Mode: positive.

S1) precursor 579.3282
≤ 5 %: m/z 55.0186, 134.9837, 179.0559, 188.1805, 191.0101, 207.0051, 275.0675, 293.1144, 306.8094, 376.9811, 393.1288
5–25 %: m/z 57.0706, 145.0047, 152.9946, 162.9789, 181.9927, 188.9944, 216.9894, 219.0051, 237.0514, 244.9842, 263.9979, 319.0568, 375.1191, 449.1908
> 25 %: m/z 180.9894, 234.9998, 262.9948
C28H52O10P+; most likely C28H51O10P as [M+H]+. No structure assigned. Observed at 403 s.
Possible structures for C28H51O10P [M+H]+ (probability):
  CCCCOC(=O)CC(C(=O)OCCCC)P(=O)(OCCCC)C(CC(=O)OCCCC)C(=O)OCCCC (in silico), p=0.18
  not listed, p=0.82
Peaks:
  293.1144 = C12H22O6P+
  262.9948 = C8H8O8P+
  244.9842 = C8H6O7P+
  234.9998 = C7H8O7P+
  219.0051 = C7H8O6P+
  216.9894 = C7H6O6P+
  191.0101 = C6H8O5P+
  188.9944 = C6H6O5P+
  180.9894 = C4H6O6P+
  162.9789 = C4H4O5P+
  152.9946 = C3H6O5P+
  145.0047 = C5H6O3P+
  57.0706 = C4H9+
  55.0186 = C3H3O+

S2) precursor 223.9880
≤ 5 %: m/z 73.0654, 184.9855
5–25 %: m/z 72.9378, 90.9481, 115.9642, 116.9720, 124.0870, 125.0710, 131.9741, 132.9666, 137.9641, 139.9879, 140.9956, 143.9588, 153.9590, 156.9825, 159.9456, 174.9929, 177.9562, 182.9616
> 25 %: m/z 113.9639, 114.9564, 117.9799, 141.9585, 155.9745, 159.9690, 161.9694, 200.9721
Reads as inorganic or metal-containing ion. Observed at 387 s.

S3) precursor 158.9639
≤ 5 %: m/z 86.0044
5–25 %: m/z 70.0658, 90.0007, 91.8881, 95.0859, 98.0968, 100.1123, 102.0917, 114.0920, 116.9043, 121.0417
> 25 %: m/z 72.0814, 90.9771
Not annotated. Observed at 416 s.

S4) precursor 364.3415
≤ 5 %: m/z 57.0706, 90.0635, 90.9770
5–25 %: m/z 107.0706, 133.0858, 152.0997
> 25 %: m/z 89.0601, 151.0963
Tentatively 2-[2-(2-tetradecoxyethoxy)ethoxy]ethanol, CCCCCCCCCCCCCCOCCOCCOCCO or a related isomer (C20H42O4, [M+NH4]+). Class: Organooxygen compounds. Observed at 398 s.
Possible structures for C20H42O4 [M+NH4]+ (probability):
  2-[2-(2-tetradecoxyethoxy)ethoxy]ethanol, CCCCCCCCCCCCCCOCCOCCOCCO, p=0.52
  2-[2-(2-tetradecan-2-yloxyethoxy)ethoxy]ethanol, CCCCCCCCCCCCC(C)OCCOCCOCCO, p=0.05
  not listed, p=0.43
Peaks:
  151.0963 = C6H15O4+
  107.0706 = C4H11O3+

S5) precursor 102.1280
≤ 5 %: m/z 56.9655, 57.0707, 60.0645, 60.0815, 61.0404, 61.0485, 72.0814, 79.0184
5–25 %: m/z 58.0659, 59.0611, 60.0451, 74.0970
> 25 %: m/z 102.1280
Likely Triethylamine, CCN(CC)CC (C6H15N, [M+H]+). Observed at 390 s.

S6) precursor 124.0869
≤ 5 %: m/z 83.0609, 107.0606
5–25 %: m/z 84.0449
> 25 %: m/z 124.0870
The ion is C6H10N3+. Observed at 404 s.

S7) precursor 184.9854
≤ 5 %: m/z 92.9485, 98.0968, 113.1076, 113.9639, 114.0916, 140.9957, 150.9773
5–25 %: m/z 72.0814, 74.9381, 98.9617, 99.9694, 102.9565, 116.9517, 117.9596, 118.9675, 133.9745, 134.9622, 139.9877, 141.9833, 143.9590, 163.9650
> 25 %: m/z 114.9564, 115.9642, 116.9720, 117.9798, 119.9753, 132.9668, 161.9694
Reads as inorganic or metal-containing ion. This scan alone may not settle the call. Observed at 399 s.

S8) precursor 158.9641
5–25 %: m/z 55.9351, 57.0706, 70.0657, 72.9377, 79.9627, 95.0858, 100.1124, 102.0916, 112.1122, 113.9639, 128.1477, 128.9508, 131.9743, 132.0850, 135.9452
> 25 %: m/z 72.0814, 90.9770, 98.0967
Reads as inorganic or metal-containing ion. This scan alone may not settle the call. Observed at 395 s.

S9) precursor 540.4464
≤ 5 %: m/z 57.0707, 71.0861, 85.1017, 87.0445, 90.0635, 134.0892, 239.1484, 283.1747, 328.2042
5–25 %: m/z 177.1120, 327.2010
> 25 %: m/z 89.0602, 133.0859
Tentatively CCCCCCCCCCCCCCOCCOCCOCCOCCOCCOCCOCCO or a related isomer (C28H58O8, [M+NH4]+). Class: Organooxygen compounds. Observed at 392 s.
Possible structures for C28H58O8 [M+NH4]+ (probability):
  CCCCCCCCCCCCCCOCCOCCOCCOCCOCCOCCOCCO, p=0.60
  not listed, p=0.40
Peaks:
  327.2010 = C14H31O8+

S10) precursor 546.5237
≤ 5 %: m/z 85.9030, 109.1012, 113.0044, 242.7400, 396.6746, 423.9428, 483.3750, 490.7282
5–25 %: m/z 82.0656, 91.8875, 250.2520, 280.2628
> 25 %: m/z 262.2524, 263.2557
A weak lead: Cer 36:2;O2, C36H69NO3, [M+H-H2O]+. This ion alone may not settle the call. Observed at 396 s.
Peaks:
  280.2628 = C18H34NO+
  262.2524 = C18H32N+
  82.0656 = C5H8N+

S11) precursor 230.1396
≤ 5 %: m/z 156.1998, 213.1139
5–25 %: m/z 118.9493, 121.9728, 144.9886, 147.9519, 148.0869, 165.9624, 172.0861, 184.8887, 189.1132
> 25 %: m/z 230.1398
The ion is C12H16N5+. This scan alone may not settle the call. Observed at 402 s.

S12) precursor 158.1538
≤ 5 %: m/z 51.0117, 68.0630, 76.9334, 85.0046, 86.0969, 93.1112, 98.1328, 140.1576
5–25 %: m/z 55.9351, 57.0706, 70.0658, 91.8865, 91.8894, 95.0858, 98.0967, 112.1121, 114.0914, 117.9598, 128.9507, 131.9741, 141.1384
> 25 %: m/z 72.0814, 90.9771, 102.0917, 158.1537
C9H20NO+; most likely C9H19NO as [M+H]+. No structure assigned. Observed at 406 s.
Peaks:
  158.1537 = C9H20NO+ (precursor)
  114.0914 = C6H12NO+
  112.1121 = C7H14N+
  102.0917 = C5H12NO+
  98.0967 = C6H12N+
  95.0858 = C7H11+
  86.0969 = C5H12N+
  72.0814 = C4H10N+
  70.0658 = C4H8N+
  57.0706 = C4H9+

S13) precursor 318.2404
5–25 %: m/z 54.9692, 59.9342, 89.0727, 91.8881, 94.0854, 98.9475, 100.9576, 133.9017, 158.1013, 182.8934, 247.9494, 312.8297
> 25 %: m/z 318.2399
The ion is C18H33NNaO2+. This ion alone may not settle the call. Observed at 402 s.

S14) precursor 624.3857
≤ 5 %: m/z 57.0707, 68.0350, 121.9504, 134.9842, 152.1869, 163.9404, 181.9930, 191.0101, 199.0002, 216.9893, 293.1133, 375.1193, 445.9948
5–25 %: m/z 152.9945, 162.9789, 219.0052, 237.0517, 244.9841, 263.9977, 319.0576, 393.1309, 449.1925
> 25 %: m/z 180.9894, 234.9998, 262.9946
Best ion formula, uncertain: C30H59NO10P+. Observed at 404 s.
Peaks:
  319.0576 = C12H16O8P+
  262.9946 = C8H8O8P+
  244.9841 = C8H6O7P+
  237.0517 = C8H14O6P+
  234.9998 = C7H8O7P+
  219.0052 = C7H8O6P+
  216.9893 = C7H6O6P+
  180.9894 = C4H6O6P+
  162.9789 = C4H4O5P+
  152.9945 = C3H6O5P+

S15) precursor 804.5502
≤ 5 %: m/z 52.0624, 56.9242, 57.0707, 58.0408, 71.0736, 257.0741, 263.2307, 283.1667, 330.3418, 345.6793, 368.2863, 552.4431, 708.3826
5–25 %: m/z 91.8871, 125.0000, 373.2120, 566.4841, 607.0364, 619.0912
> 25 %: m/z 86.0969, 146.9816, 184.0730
Best ion formula, uncertain: C44H80NNaO8P+. Class: Glycerophospholipids. Observed at 391 s.
Peaks:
  373.2120 = C17H35NaO5P+
  146.9816 = C2H5NaO4P+
  86.0969 = C5H12N+

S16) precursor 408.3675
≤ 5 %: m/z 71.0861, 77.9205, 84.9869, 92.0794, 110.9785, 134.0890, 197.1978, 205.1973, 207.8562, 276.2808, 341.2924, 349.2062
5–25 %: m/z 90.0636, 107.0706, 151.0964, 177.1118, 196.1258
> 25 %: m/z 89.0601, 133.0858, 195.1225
Tentatively 2-[2-[2-(2-tetradecoxyethoxy)ethoxy]ethoxy]ethanol, CCCCCCCCCCCCCCOCCOCCOCCOCCO or a related isomer (C22H46O5, [M+NH4]+). Class: Organooxygen compounds. Observed at 396 s.
Possible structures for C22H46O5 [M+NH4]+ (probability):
  2-[2-[2-(2-tetradecoxyethoxy)ethoxy]ethoxy]ethanol, CCCCCCCCCCCCCCOCCOCCOCCOCCO, p=0.63
  not listed, p=0.37
Peaks:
  195.1225 = C8H19O5+
  151.0964 = C6H15O4+
  107.0706 = C4H11O3+
  71.0861 = C5H11+

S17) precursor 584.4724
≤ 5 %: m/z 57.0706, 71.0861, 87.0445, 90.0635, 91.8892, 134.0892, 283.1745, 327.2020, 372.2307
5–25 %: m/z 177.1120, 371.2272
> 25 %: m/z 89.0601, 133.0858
Tentatively CCCCCCCCCCCCCCOCCOCCOCCOCCOCCOCCOCCOCCO or a related isomer (C30H62O9, [M+NH4]+). Class: Organooxygen compounds. Observed at 391 s.
Possible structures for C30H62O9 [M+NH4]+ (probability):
  CCCCCCCCCCCCCCOCCOCCOCCOCCOCCOCCOCCOCCO, p=0.59
  not listed, p=0.41
Peaks:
  371.2272 = C16H35O9+
  177.1120 = C8H17O4+
  133.0858 = C6H13O3+
  89.0601 = C4H9O2+
  87.0445 = C4H7O2+

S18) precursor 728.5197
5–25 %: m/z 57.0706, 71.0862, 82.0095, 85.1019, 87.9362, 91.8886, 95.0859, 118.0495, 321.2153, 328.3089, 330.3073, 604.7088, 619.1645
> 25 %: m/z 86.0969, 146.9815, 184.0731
Best ion formula, uncertain: C38H76NNaO8P+. Observed at 395 s.
Peaks:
  146.9815 = C2H5NaO4P+
  118.0495 = C4H8NO3+
  95.0859 = C7H11+
  86.0969 = C5H12N+
  85.1019 = C6H13+
  71.0862 = C5H11+
  57.0706 = C4H9+

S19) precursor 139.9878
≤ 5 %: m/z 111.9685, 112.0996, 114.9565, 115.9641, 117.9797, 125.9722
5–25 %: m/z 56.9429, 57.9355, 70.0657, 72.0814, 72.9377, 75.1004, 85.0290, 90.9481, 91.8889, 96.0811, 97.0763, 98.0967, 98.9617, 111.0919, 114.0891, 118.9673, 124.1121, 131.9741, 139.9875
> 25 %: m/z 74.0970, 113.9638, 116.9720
Reads as inorganic or metal-containing ion. This scan alone may not settle the call. Observed at 394 s.

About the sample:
Species: Homo sapiens
Instrument: Q Exactive
Study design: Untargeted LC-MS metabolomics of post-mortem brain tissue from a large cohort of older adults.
Sample metadata: material: brain tissue
Project: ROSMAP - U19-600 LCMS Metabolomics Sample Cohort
Keywords: brain
MassIVE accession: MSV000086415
